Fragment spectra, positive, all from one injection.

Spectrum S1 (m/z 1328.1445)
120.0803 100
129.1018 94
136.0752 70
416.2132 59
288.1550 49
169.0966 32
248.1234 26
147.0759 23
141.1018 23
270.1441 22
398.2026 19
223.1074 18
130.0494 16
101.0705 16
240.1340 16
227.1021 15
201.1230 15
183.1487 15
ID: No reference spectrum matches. No confident formula. By mass alone: 169.0966 C8H13N2O2+, 147.0759 C5H11N2O3+, 141.1018 C7H13N2O+, 136.0752 C8H10NO+, 130.0494 C5H8NO3+, 129.1018 C6H13N2O+, 120.0803 C8H10N+, 101.0705 C4H9N2O+. The spectrum may be mixed. Retention 8.3 min. CE 35.

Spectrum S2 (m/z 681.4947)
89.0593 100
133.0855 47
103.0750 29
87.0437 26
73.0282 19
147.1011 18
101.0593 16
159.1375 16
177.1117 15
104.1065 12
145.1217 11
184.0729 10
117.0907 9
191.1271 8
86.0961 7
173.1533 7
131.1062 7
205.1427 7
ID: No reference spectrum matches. No confident formula. By mass alone: 173.1533 C10H21O2+, 159.1375 C9H19O2+, 147.1011 C7H15O3+, 145.1217 C8H17O2+, 133.0855 C6H13O3+, 131.1062 C7H15O2+, 117.0907 C6H13O2+, 104.1065 C5H14NO+, 103.0750 C5H11O2+, 101.0593 C5H9O2+, 89.0593 C4H9O2+, 87.0437 C4H7O2+, 86.0961 C5H12N+, 73.0282 C3H5O2+. The spectrum may be mixed. Retention 10.5 min. CE 35.

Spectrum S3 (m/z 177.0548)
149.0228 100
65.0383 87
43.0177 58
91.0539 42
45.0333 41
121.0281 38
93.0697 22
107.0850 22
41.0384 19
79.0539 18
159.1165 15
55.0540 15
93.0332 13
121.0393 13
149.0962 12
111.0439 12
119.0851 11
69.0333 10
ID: [M+H-H2O]+ of C10H10O4; best candidate, uncertain: Monoethyl phthalate, CCOC(=O)c1ccccc1C(=O)O. (p = 0.60). Retention 9.0 min. CE 35.
Structure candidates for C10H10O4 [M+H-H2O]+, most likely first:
  Monoethyl phthalate, CCOC(=O)c1ccccc1C(=O)O: 0.60
  something else: 0.40
Peaks:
  41.0384 C3H5+
  43.0177 C2H3O+
  45.0333 C2H5O+
  65.0383 C5H5+
  69.0333 C4H5O+
  79.0539 C6H7+
  91.0539 C7H7+
  93.0332 C6H5O+
  93.0697 C7H9+
  111.0439 C6H7O2+
  121.0281 C7H5O2+
  149.0228 C8H5O3+

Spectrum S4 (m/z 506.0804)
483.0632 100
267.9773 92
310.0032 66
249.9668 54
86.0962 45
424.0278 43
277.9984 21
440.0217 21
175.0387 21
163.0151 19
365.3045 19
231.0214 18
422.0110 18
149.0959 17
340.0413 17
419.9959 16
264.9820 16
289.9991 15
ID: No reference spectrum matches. No confident formula. By mass alone: 149.0959 C10H13O+, 86.0962 C5H12N+. Retention 10.5 min. CE 35.

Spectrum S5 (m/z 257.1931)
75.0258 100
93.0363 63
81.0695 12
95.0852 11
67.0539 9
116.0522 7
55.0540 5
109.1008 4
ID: Reads as aluminium adduct ion (AlC13H28NO2+). (p = 0.63). Retention 8.8 min. CE 35.

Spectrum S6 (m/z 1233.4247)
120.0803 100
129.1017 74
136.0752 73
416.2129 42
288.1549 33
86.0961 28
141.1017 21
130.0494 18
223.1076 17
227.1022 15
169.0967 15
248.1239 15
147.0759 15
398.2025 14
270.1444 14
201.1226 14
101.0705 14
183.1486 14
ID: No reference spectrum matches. No confident formula. By mass alone: 169.0967 C8H13N2O2+, 147.0759 C5H11N2O3+, 141.1017 C7H13N2O+, 136.0752 C8H10NO+, 130.0494 C5H8NO3+, 129.1017 C6H13N2O+, 120.0803 C8H10N+, 101.0705 C4H9N2O+, 86.0961 C5H12N+. The spectrum may be mixed. Retention 8.3 min. CE 35.

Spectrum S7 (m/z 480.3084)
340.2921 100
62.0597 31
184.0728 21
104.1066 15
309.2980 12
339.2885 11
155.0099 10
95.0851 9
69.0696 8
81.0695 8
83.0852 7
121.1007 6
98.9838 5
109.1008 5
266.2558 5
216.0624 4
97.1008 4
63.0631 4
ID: Composition C23H47NO7P+; not identified further. Retention 10.3 min. CE 35.

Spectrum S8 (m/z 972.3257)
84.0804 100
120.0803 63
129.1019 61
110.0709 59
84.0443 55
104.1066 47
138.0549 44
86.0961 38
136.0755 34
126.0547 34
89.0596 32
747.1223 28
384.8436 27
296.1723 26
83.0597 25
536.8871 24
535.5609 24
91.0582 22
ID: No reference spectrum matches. No confident formula. By mass alone: 138.0549 C7H8NO2+, 136.0755 C8H10NO+, 129.1019 C6H13N2O+, 126.0547 C6H8NO2+, 120.0803 C8H10N+, 110.0709 C5H8N3+, 104.1066 C5H14NO+, 89.0596 C4H9O2+, 86.0961 C5H12N+, 84.0804 C5H10N+, 84.0443 C4H6NO+, 83.0597 C4H7N2+. Retention 8.8 min. CE 35.

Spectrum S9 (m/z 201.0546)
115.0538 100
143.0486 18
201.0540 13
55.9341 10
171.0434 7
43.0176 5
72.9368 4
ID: [M+H-H2O]+ of C12H10O4; best candidate, uncertain: Piperic Acid, O=C(O)C=CC=Cc1ccc2c(c1)OCO2. (p = 0.62). Retention 9.0 min. CE 35.
Structure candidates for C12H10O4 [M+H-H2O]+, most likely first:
  Piperic Acid, O=C(O)C=CC=Cc1ccc2c(c1)OCO2: 0.62
  [5-(1,3-benzodioxol-5-yl)furan-2-yl]methanol, OCc1ccc(-c2ccc3c(c2)OCO3)o1: 0.04
  something else: 0.34
Peaks:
  43.0176 C2H3O+
  115.0538 C9H7+
  143.0486 C10H7O+
  171.0434 C11H7O2+
  201.0540 C12H9O3+ (precursor)

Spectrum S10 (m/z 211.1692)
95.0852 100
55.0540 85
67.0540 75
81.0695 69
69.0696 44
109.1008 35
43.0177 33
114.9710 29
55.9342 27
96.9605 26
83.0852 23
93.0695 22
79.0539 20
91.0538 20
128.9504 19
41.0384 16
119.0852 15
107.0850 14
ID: Probably FA 13:1;O, C13H24O3, as [M+H-H2O]+. (p = 0.71). Retention 8.7 min. CE 35.
Peaks:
  41.0384 C3H5+
  43.0177 C2H3O+
  55.0540 C4H7+
  67.0540 C5H7+
  69.0696 C5H9+
  79.0539 C6H7+
  81.0695 C6H9+
  83.0852 C6H11+
  91.0538 C7H7+
  93.0695 C7H9+
  95.0852 C7H11+
  107.0850 C8H11+
  109.1008 C8H13+

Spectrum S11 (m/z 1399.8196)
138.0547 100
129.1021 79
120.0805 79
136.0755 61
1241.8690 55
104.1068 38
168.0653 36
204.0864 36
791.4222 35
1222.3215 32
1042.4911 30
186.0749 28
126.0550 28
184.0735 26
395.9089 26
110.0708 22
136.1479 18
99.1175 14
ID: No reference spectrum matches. No confident formula. By mass alone: 168.0653 C8H10NO3+, 138.0547 C7H8NO2+, 136.0755 C8H10NO+, 129.1021 C6H13N2O+, 126.0550 C6H8NO2+, 120.0805 C8H10N+, 110.0708 C5H8N3+, 104.1068 C5H14NO+. Retention 8.6 min. CE 35.

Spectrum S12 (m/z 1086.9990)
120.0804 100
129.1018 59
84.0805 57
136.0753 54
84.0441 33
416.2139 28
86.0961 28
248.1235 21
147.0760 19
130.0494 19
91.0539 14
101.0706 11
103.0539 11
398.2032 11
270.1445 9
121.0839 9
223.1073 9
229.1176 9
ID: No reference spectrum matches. No confident formula. By mass alone: 147.0760 C5H11N2O3+, 136.0753 C8H10NO+, 130.0494 C5H8NO3+, 129.1018 C6H13N2O+, 120.0804 C8H10N+, 103.0539 C8H7+, 101.0706 C4H9N2O+, 91.0539 C7H7+, 86.0961 C5H12N+, 84.0805 C5H10N+, 84.0441 C4H6NO+. The spectrum may be mixed. Retention 8.3 min. CE 35.

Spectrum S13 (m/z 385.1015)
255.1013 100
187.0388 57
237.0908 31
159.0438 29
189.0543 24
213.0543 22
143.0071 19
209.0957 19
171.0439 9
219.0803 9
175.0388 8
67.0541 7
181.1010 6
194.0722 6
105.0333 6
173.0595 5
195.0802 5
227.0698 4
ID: Tentative composition C22H20ClO4+. The selected precursor is its M+2 isotope peak. (p = 0.79). Retention 8.8 min. CE 35.

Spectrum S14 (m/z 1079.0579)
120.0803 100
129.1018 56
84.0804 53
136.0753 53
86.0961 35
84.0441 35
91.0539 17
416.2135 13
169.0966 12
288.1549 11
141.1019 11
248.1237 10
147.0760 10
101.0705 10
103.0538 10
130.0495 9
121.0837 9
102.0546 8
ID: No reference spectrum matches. No confident formula. By mass alone: 169.0966 C8H13N2O2+, 147.0760 C5H11N2O3+, 141.1019 C7H13N2O+, 136.0753 C8H10NO+, 130.0495 C5H8NO3+, 129.1018 C6H13N2O+, 120.0803 C8H10N+, 103.0538 C8H7+, 102.0546 C4H8NO2+, 101.0705 C4H9N2O+, 91.0539 C7H7+, 86.0961 C5H12N+, 84.0804 C5H10N+, 84.0441 C4H6NO+. The spectrum may be mixed. Retention 8.4 min. CE 35.

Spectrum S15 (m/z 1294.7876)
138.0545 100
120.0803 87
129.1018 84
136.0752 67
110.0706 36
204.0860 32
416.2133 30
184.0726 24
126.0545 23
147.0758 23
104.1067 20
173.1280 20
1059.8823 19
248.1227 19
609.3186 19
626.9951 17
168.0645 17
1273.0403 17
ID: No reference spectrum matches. No confident formula. By mass alone: 173.1280 C8H17N2O2+, 168.0645 C8H10NO3+, 147.0758 C5H11N2O3+, 138.0545 C7H8NO2+, 136.0752 C8H10NO+, 129.1018 C6H13N2O+, 126.0545 C6H8NO2+, 120.0803 C8H10N+, 110.0706 C5H8N3+, 104.1067 C5H14NO+. Retention 8.5 min. CE 35.

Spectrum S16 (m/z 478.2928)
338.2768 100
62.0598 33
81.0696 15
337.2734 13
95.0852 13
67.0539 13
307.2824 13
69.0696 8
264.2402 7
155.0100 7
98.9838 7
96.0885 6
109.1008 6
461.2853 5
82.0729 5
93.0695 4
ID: Composition C23H45NO7P+; not identified further. Retention 9.9 min. CE 35.

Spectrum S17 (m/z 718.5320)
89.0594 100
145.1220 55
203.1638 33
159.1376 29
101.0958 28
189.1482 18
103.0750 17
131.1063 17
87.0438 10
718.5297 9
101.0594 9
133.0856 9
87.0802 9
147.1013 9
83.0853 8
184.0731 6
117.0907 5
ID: [M+NH4]+ of C35H72O13; a weak lead is CCCCCCCCCCCOCCOCCOCCOCCOCCOCCOCCOCCOCCOCCOCCOCCO or something close to it. Class: Organooxygen compounds. (p = 0.51). Retention 9.6 min. CE 35.
Peaks:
  83.0853 C6H11+
  87.0438 C4H7O2+
  87.0802 C5H11O+
  89.0594 C4H9O2+
  101.0594 C5H9O2+
  101.0958 C6H13O+
  103.0750 C5H11O2+
  117.0907 C6H13O2+
  131.1063 C7H15O2+
  133.0856 C6H13O3+
  145.1220 C8H17O2+
  147.1013 C7H15O3+
  159.1376 C9H19O2+
  189.1482 C10H21O3+
  203.1638 C11H23O3+
  718.5297 C35H76NO13+ (precursor)

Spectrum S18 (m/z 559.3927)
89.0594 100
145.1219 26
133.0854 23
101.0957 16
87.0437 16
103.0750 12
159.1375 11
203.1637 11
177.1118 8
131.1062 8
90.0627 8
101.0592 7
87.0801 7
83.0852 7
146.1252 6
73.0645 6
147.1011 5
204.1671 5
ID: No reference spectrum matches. No confident formula. By mass alone: 159.1375 C9H19O2+, 147.1011 C7H15O3+, 145.1219 C8H17O2+, 133.0854 C6H13O3+, 131.1062 C7H15O2+, 103.0750 C5H11O2+, 101.0957 C6H13O+, 101.0592 C5H9O2+, 89.0594 C4H9O2+, 87.0801 C5H11O+, 87.0437 C4H7O2+, 83.0852 C6H11+, 73.0645 C4H9O+. The spectrum may be mixed. Retention 9.2 min. CE 35.

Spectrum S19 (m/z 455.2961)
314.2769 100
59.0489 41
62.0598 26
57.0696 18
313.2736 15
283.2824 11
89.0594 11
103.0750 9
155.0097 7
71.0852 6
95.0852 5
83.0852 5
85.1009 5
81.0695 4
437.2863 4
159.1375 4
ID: Composition C21H45NO7P+; not identified further. The selected precursor is its M+1 isotope peak. Retention 10.2 min. CE 35.

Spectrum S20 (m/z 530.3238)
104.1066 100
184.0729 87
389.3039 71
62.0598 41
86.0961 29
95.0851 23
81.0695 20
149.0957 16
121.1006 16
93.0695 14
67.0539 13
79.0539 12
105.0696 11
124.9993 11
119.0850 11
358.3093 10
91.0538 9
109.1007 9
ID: Composition C27H49NO7P+; not identified further. Class: Glycerophospholipids. A better scan would help confirm this. (p = 0.95). Retention 10.3 min. CE 35.
Peaks:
  62.0598 C2H8NO+
  67.0539 C5H7+
  79.0539 C6H7+
  81.0695 C6H9+
  86.0961 C5H12N+
  91.0538 C7H7+
  93.0695 C7H9+
  95.0851 C7H11+
  104.1066 C5H14NO+
  105.0696 C8H9+
  109.1007 C8H13+
  119.0850 C9H11+
  121.1006 C9H13+
  124.9993 C2H6O4P+
  149.0957 C10H13O+
  184.0729 C5H15NO4P+
  358.3093 C24H40NO+
  389.3039 C25H41O3+

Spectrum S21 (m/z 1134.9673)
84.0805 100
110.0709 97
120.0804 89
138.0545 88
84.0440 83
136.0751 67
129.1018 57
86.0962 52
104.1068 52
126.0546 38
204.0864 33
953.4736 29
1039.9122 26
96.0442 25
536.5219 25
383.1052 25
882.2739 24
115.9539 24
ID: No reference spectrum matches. No confident formula. By mass alone: 138.0545 C7H8NO2+, 136.0751 C8H10NO+, 129.1018 C6H13N2O+, 126.0546 C6H8NO2+, 120.0804 C8H10N+, 110.0709 C5H8N3+, 104.1068 C5H14NO+, 96.0442 C5H6NO+, 86.0962 C5H12N+, 84.0805 C5H10N+, 84.0440 C4H6NO+. Retention 8.8 min. CE 35.

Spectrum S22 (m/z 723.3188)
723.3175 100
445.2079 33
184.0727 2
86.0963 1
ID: [M+Na]+ of C37H42F2N8O4; best candidate, uncertain: Posaconazole, CCC(C(C)O)n1ncn(-c2ccc(N3CCN(c4ccc(OCC5COC(Cn6cncn6)(c6ccc(F)cc6F)C5)cc4)CC3)cc2)c1=O. (p = 0.57). Retention 8.8 min. CE 35.
Structure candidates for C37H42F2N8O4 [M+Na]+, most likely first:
  Posaconazole, CCC(C(C)O)n1ncn(-c2ccc(N3CCN(c4ccc(OCC5COC(Cn6cncn6)(c6ccc(F)cc6F)C5)cc4)CC3)cc2)c1=O: 0.57
  something else: 0.43
Peaks:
  86.0963 C5H12N+
  723.3175 C37H42F2N8NaO4+ (precursor)

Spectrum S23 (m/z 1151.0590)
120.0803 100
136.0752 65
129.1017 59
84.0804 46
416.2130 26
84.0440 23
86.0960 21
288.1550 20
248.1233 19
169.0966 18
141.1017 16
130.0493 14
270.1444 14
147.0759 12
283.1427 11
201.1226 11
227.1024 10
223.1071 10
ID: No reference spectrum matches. No confident formula. By mass alone: 169.0966 C8H13N2O2+, 147.0759 C5H11N2O3+, 141.1017 C7H13N2O+, 136.0752 C8H10NO+, 130.0493 C5H8NO3+, 129.1017 C6H13N2O+, 120.0803 C8H10N+, 86.0960 C5H12N+, 84.0804 C5H10N+, 84.0440 C4H6NO+. The spectrum may be mixed. Retention 8.3 min. CE 35.

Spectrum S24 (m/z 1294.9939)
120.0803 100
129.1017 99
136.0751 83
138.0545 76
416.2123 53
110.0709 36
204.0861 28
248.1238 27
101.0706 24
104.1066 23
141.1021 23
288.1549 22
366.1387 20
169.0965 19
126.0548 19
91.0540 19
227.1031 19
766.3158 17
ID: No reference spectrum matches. No confident formula. By mass alone: 169.0965 C8H13N2O2+, 141.1021 C7H13N2O+, 138.0545 C7H8NO2+, 136.0751 C8H10NO+, 129.1017 C6H13N2O+, 126.0548 C6H8NO2+, 120.0803 C8H10N+, 110.0709 C5H8N3+, 104.1066 C5H14NO+, 101.0706 C4H9N2O+, 91.0540 C7H7+. Retention 8.3 min. CE 35.

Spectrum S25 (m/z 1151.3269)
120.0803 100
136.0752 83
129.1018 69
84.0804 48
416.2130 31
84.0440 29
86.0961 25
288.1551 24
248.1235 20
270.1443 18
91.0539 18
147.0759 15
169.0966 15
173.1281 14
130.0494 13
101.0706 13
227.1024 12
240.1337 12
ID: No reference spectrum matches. No confident formula. By mass alone: 173.1281 C8H17N2O2+, 169.0966 C8H13N2O2+, 147.0759 C5H11N2O3+, 136.0752 C8H10NO+, 130.0494 C5H8NO3+, 129.1018 C6H13N2O+, 120.0803 C8H10N+, 101.0706 C4H9N2O+, 91.0539 C7H7+, 86.0961 C5H12N+, 84.0804 C5H10N+, 84.0440 C4H6NO+. The spectrum may be mixed. Retention 8.3 min. CE 35.

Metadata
Organism or sample type: Homo sapiens
Mass spectrometer: Thermo Orbitrap Fusion Lumos Tribrid
Clinical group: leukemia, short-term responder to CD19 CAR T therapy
Time: day 28 after CAR T infusion
Method: reversed-phase positive
Treatment: CD19 CAR T cell therapy
Material: bone marrow serum
Run details: sample source: Bone marrow serum
Study: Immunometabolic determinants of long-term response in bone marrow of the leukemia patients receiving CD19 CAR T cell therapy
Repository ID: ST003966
